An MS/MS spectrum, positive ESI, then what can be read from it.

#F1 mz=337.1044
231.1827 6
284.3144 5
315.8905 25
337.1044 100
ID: The ion is C18H18NaO5+. Another ion of the same compound would help confirm this. Retention time: 8.3 min.

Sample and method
Instrument: Q Exactive
Study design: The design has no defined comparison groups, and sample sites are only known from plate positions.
Method: Q Exactive, data-dependent MS/MS
Run type: blank
Study: Wide MS Course Human Habitat Group 1
MassIVE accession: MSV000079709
